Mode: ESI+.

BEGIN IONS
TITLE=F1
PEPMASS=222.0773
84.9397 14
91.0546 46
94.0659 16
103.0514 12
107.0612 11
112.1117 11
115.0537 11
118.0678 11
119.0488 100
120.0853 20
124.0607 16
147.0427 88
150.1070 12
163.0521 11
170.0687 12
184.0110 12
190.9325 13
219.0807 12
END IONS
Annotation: Best ion formula, uncertain: C11H12NO4+. RT = 2.2 min

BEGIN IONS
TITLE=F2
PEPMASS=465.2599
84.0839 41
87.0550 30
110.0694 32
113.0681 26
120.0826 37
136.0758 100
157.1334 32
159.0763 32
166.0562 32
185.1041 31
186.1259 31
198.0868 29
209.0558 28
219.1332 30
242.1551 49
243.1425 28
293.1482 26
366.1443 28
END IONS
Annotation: Fragments with one fitting formula: 87.0550 C3H7N2O+. Formula: undetermined. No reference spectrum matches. RT = 2.7 min

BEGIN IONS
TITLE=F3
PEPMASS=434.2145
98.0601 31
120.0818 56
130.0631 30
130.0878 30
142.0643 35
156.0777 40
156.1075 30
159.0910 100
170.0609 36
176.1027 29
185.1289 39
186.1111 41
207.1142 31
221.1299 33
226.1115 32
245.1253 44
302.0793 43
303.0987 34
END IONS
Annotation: Fragments with one fitting formula: 120.0818 C8H10N+. Often a marker: 120.0818 (phenylalanine immonium); isomers are possible. Formula: undetermined. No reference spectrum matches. RT = 2.7 min

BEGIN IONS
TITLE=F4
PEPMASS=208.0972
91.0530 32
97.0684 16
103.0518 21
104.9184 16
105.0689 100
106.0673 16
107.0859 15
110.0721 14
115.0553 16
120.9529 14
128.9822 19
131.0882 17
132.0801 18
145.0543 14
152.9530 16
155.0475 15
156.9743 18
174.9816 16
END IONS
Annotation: Likely formula C11H13NO3 ([M+H]+, ion C11H14NO3+). Much of the strong signal is not assigned to this ion. RT = 3.1 min

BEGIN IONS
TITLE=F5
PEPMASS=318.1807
103.0537 10 C8H7+
115.0540 17 C9H7+
130.0647 16 C9H8N+
131.0484 19 C9H7O+
132.0535 10
132.0806 63 C9H10N+
142.0649 19 C10H8N+
144.0814 27 C10H10N+
148.9717 11
159.0913 100 C10H11N2+
160.0970 13
170.0599 20 C11H8NO+
183.1161 11 C14H15+
184.0746 10 C12H10NO+
189.0637 10
228.0493 12
255.1042 11
302.1577 11
END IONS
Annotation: Best ion formula, uncertain: C17H24N3O3+. Likely class: Carboxylic acids and derivatives. RT = 3.3 min.
Candidates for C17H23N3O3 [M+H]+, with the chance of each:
- tryptophylisoleucine, CCC(C)C(NC(=O)C(N)Cc1c[nH]c2ccccc12)C(=O)O: 22%
- CC(C)CC(NC(=O)C(N)Cc1c[nH]c2ccccc12)C(=O)O: 13%
- other: 65%

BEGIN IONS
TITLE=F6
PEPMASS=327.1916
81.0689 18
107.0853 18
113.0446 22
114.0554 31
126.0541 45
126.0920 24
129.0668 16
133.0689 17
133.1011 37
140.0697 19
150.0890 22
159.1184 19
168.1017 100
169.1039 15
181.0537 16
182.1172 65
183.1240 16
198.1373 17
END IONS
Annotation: Fragments with one fitting formula: 133.1011 C10H13+, 126.0920 C7H12NO+, 114.0554 C5H8NO2+, 107.0853 C8H11+. Tentative formulas, best first: C16H27N2O5+ 0.33. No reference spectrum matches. RT = 4.0 min

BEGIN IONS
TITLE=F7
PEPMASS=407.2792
91.0551 11 C7H7+
95.0858 12 C7H11+
107.0858 12 C8H11+
133.0986 11
145.0296 61 C9H5O2+
145.1018 12 C11H13+
147.0447 44 C9H7O2+
149.0619 11
159.1163 15 C12H15+
177.0540 100 C10H9O3+
185.1304 13
201.1662 12
223.1503 11
235.1442 16
253.1948 10
265.1490 10
353.2518 13
405.1961 13
END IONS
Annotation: Best ion formula, uncertain: C24H39O5+. RT = 4.0 min

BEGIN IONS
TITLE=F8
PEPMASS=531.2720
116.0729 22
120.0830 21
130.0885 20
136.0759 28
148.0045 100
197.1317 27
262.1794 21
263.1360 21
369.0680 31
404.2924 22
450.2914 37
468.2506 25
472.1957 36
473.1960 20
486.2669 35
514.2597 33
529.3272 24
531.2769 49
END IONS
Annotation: Precursor loses C3H9N to 472.1957. Formula: undetermined. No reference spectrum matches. RT = 4.2 min

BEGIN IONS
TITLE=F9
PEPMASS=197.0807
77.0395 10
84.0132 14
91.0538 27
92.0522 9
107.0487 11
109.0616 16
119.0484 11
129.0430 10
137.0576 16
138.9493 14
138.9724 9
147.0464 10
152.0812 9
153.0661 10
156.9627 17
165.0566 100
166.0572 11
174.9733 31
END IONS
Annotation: Ion formula C10H13O4+; adduct and structure open. Much of the strong signal is not assigned to this ion. RT = 5.0 min

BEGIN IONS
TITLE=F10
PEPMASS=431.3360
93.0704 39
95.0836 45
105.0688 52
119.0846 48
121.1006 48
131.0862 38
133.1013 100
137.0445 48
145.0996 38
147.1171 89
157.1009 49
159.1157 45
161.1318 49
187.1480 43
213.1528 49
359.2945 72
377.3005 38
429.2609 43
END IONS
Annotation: Fragments with one fitting formula: 157.1009 C12H13+, 147.1171 C11H15+, 133.1013 C10H13+, 131.0862 C10H11+, 93.0704 C7H9+. Formula: undetermined. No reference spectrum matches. RT = 5.6 min

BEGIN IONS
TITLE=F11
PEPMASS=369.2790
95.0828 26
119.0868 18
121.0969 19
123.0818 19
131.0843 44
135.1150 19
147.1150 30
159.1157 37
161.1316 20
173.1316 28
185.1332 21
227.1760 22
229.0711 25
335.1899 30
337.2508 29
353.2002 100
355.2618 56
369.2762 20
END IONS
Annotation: Best ion formula, uncertain: C25H37O2+. Much of the strong signal is not assigned to this ion. RT = 5.6 min

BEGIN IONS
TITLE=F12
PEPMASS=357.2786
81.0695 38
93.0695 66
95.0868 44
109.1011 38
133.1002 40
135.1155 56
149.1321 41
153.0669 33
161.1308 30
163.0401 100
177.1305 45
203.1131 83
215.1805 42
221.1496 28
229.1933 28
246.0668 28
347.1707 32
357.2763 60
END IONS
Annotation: Best ion formula, uncertain: C24H37O2+. Much of the strong signal is not assigned to this ion. RT = 6.0 min

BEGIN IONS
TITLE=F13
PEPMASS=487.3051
119.0851 29 C9H11+
133.1022 45 C10H13+
135.1184 37
147.1195 26
149.1332 25 C11H17+
173.1311 32 C13H17+
189.1690 33
199.1459 29
205.0864 24 C12H13O3+
207.1006 24 C12H15O3+
229.1570 26 C16H21O+
247.1711 39 C16H23O2+
303.2318 30 C20H31O2+
355.2640 40 C24H35O2+
433.2667 72
451.2831 84 C29H39O4+ (loss of 2 H2O)
469.2935 100 C29H41O5+ (loss of H2O)
485.2957 29
END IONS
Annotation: Best ion formula, uncertain: C29H43O6+. RT = 6.4 min

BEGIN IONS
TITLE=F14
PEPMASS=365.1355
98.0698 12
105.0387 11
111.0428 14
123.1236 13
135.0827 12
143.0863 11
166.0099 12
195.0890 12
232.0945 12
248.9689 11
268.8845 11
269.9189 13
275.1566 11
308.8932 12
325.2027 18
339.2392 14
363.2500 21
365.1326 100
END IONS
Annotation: Best ion formula, uncertain: C20H22NaO5+. Much of the strong signal is not assigned to this ion. RT = 6.8 min

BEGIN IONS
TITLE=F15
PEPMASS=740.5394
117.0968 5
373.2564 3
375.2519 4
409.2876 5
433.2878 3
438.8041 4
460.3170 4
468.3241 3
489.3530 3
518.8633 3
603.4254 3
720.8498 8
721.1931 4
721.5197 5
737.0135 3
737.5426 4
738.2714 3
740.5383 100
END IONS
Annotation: Formula: undetermined. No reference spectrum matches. RT = 11.3 min

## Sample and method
Species: Mus musculus
MS platform: maXis
Study design: Fecal metabolomics of young male mice given human milk oligosaccharides or related oligosaccharides (2FL, 3SL, 6SL, GOS, pooled HMO) in drinking water. Feces were sampled before, during and after treatment to follow the metabolic effect over time.
Method: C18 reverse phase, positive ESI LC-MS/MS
Time: day after treatment: d16
Treatment stage: Post-treatment
Material: feces
Treatment: drinking water only (control)
Keywords: Metabolomics
